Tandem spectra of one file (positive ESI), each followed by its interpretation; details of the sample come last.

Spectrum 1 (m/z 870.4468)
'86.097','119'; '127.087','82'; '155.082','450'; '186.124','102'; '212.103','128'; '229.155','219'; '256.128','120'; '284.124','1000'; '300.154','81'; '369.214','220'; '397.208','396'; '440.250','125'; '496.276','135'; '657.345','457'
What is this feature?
By mass alone: 155.082 C7H11N2O2+, 127.087 C6H11N2O+, 86.097 C5H12N+. tR 147 s.

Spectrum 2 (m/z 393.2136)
'84.045','49' C4H6NO+; '84.081','141' C5H10N+; '86.097','1000' C5H12N+; '120.081','164' C8H10N+; '129.102','74' C6H13N2O+; '137.107','389' C8H13N2+; '145.919','33'; '183.114','53'; '183.149','47' C10H19N2O+; '250.190','49'; '278.186','68' C15H24N3O2+ loss of C4H5NO3; '296.157','41'; '384.133','40'; '393.209','169' precursor
Annotation?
C19H29N4O5+; most likely C19H28N4O5 as [M+H]+. No structure assigned. This scan alone may not settle the call. tR 151 s.
Chance of each structure for C19H28N4O5 [M+H]+: 14% CC(C)CC(NC(=O)CNC(=O)CN)C(=O)NC(Cc1ccccc1)C(=O)O (in silico); 86% something else

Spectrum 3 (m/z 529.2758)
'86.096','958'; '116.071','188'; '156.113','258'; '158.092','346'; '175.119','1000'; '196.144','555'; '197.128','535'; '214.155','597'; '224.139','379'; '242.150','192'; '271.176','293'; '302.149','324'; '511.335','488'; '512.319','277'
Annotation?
By mass alone: 158.092 C6H12N3O2+, 156.113 C7H14N3O+, 116.071 C5H10NO2+, 86.096 C5H12N+. Commonly read as 86.096 (leucine or isoleucine immonium), though other structures fit. tR 166 s.

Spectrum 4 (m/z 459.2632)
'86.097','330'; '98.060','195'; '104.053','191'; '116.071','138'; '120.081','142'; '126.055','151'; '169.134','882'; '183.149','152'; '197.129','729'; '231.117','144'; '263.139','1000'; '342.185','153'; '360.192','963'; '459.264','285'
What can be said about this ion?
Candidate ion formulas, none certain: C21H39N4O5S+ 0.35. By mass alone: 169.134 C9H17N2O+, 126.055 C6H8NO2+, 120.081 C8H10N+, 116.071 C5H10NO2+, 98.060 C5H8NO+, 86.097 C5H12N+. Commonly read as 86.097 (leucine or isoleucine immonium), though other structures fit. tR 149 s.

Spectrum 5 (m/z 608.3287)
'84.081','31'; '86.097','413' C5H12N+; '120.081','1000' C8H10N+; '176.107','173' C11H14NO+; '201.123','417' C9H17N2O3+; '217.082','50' C8H13N2O5+; '221.128','167' C12H17N2O2+; '229.119','137' C10H17N2O4+; '231.113','241' C13H15N2O2+; '249.123','110' C13H17N2O3+; '346.140','340' C17H20N3O5+; '364.151','543' C17H22N3O6+; '449.239','246' C22H33N4O6+ loss of C7H13NO3; '477.233','59' C23H33N4O7+ loss of C6H13NO2
What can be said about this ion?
Best ion formula, uncertain: C29H46N5O9+. tR 167 s.

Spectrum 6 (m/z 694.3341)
'87.055','99' C3H7N2O+; '104.053','136' C4H10NS+; '112.087','76' C5H10N3+; '115.087','47' C5H11N2O+; '159.059','72' C6H11N2OS+; '160.043','64' C6H10NO2S+; '237.098','61' C10H13N4O3+; '254.125','58' C10H16N5O3+; '256.075','51'; '378.123','76'; '395.150','70'; '430.187','109'; '547.267','53'; '694.334','1000' precursor
Annotation?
C30H48N9O8S+; most likely C30H47N9O8S as [M+H]+. No structure assigned. Class: Carboxylic acids and derivatives. tR 156 s.
Chance of each structure for C30H47N9O8S [M+H]+: 20% CSCCC(NC=O)C(=O)NC(CC(N)=O)C(=O)NC(CCCNC(=N)N)C(=O)NC(C(=O)NC(Cc1ccccc1)C(=O)O)C(C)C (in silico); 80% something else

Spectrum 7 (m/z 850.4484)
'84.081','91' C5H10N+; '132.081','485' C9H10N+; '167.082','169' C8H11N2O2+; '183.149','70' C10H19N2O+; '201.139','1000' C13H17N2+; '229.134','421' C14H17N2O+; '230.114','325' C9H16N3O4+; '257.129','616' C15H17N2O2+; '264.134','76' C13H18N3O3+; '349.224','161' C18H29N4O3+; '411.202','209'; '593.343','162'; '621.340','229'; '850.446','265' precursor
What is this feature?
Best ion formula, uncertain: C42H60N9O10+. tR 161 s.

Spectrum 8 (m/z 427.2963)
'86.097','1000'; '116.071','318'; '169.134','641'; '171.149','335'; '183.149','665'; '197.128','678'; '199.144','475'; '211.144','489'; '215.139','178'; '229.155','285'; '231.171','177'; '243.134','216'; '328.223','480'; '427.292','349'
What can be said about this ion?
Candidate ion formulas, none certain: C26H39N2O3+ 0.22. By mass alone: 171.149 C9H19N2O+, 169.134 C9H17N2O+, 116.071 C5H10NO2+, 86.097 C5H12N+. Commonly read as 86.097 (leucine or isoleucine immonium), though other structures fit. tR 140 s.

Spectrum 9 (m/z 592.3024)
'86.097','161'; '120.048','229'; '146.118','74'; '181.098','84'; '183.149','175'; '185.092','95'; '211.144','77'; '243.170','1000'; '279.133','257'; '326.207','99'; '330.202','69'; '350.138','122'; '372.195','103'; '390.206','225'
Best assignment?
Candidate ion formulas, none certain: C33H42N3O7+ 0.16. By mass alone: 146.118 C7H16NO2+, 86.097 C5H12N+. Commonly read as 86.097 (leucine or isoleucine immonium), though other structures fit. tR 131 s.

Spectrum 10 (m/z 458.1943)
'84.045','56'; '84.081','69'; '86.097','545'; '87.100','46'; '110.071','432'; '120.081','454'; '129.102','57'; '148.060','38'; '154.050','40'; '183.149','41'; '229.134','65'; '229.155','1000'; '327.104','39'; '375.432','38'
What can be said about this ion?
By mass alone: 129.102 C6H13N2O+, 120.081 C8H10N+, 110.071 C5H8N3+, 86.097 C5H12N+, 84.081 C5H10N+, 84.045 C4H6NO+. Commonly read as 120.081 (phenylalanine immonium), 110.071 (histidine immonium), 86.097 (leucine or isoleucine immonium), though other structures fit. tR 177 s.

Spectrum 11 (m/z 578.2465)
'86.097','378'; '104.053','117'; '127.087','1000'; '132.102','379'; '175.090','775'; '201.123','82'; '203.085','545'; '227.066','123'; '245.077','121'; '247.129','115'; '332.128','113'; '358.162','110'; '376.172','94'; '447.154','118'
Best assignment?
Candidate ion formulas, none certain: C27H40N5O5S2+ 0.17. By mass alone: 132.102 C6H14NO2+, 127.087 C6H11N2O+, 86.097 C5H12N+. Commonly read as 86.097 (leucine or isoleucine immonium), though other structures fit. tR 122 s.

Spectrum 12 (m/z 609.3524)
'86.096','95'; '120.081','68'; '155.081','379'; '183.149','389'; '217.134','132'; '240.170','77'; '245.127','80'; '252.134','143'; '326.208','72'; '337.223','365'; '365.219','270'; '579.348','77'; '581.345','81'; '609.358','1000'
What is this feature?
By mass alone: 155.081 C7H11N2O2+, 120.081 C8H10N+, 86.096 C5H12N+. Commonly read as 120.081 (phenylalanine immonium), 86.096 (leucine or isoleucine immonium), though other structures fit. tR 164 s.

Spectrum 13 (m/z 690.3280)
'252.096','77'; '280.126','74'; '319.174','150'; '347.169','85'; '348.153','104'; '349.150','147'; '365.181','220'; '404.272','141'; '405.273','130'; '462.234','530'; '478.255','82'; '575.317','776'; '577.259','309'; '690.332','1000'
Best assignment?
No annotation. tR 147 s.

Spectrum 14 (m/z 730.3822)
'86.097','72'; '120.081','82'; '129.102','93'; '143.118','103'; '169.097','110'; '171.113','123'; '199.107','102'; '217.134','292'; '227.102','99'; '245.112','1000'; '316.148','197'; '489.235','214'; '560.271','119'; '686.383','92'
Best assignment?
By mass alone: 171.113 C8H15N2O2+, 169.097 C8H13N2O2+, 143.118 C7H15N2O+, 129.102 C6H13N2O+, 120.081 C8H10N+, 86.097 C5H12N+. tR 144 s.

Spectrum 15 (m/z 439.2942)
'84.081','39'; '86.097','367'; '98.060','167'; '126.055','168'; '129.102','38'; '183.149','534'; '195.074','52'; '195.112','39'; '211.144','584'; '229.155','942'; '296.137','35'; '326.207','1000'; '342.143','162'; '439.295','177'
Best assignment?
By mass alone: 126.055 C6H8NO2+, 98.060 C5H8NO+, 86.097 C5H12N+. Commonly read as 86.097 (leucine or isoleucine immonium), though other structures fit. tR 139 s.

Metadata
Species: Bacillus subtilis
Acquired on: Q-Exactive
Title: SystemWide MS course MZmine-GNPS tutorial Test Data
Accession: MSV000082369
